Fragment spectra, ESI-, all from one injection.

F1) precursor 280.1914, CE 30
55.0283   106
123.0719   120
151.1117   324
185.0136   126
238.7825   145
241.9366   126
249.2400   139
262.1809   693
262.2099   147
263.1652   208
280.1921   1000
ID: Losses from the precursor: NH3 to 263.1652, H2O to 262.1809.

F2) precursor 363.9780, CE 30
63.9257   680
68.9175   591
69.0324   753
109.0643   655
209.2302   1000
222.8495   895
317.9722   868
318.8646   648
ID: Likely inorganic or metal-containing ion.

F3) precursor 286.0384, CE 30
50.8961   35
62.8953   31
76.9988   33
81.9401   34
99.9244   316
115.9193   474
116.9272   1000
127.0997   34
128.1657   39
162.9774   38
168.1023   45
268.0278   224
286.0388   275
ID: Likely inorganic or metal-containing ion.

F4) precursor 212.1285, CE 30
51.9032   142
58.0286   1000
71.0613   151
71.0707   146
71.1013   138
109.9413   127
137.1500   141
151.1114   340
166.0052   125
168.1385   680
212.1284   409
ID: Losses from the precursor: CO2 to 168.1385.

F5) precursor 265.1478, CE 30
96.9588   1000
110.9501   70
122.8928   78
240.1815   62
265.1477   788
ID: Best ion formula, uncertain: C12H25O4S-.

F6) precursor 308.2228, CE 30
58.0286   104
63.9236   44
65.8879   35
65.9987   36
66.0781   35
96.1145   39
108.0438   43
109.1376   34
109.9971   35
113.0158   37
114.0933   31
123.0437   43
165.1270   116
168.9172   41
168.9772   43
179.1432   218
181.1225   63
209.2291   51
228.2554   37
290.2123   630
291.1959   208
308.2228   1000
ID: Best ion formula, uncertain: C18H30NO3-. Another ion of the same compound would help confirm this.

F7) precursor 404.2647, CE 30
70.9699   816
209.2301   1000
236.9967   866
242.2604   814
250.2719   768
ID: Best ion formula, uncertain: C20H38NO7-. Another ion of the same compound would help confirm this. Much of the strong signal is not assigned to this ion.

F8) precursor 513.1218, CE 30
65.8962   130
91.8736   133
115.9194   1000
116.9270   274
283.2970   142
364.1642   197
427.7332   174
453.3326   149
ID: Best ion formula, uncertain: C25H20F3N4O3S-. Much of the strong signal is not assigned to this ion.

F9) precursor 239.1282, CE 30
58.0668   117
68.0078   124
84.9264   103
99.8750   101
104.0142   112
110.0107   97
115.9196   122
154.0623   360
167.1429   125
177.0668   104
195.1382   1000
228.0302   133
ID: Losses from the precursor: CO2 to 195.1382.

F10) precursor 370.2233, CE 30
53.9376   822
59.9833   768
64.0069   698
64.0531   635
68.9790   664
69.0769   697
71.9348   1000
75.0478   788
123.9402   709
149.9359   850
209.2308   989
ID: Best ion formula, uncertain: C19H32NO6-. Much of the strong signal is not assigned to this ion.

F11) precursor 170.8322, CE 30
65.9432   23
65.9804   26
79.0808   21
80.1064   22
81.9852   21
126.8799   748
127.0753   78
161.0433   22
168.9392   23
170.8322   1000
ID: Likely inorganic or metal-containing ion.

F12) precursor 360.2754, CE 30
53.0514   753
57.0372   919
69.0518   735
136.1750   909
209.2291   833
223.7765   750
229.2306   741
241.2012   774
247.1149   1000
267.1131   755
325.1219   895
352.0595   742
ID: Best ion formula, uncertain: C19H38NO5-. Much of the strong signal is not assigned to this ion.

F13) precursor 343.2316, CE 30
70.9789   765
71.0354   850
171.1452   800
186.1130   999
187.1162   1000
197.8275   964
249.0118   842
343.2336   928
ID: Best ion formula, uncertain: C19H35O3S-. Much of the strong signal is not assigned to this ion.

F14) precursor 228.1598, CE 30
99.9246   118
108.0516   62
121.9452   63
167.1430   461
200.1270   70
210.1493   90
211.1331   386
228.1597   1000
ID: Losses from the precursor: NH3 to 211.1331, H2O to 210.1493.

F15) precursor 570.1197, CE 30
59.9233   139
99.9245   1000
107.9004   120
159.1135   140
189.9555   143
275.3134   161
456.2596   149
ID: Likely inorganic or metal-containing ion.
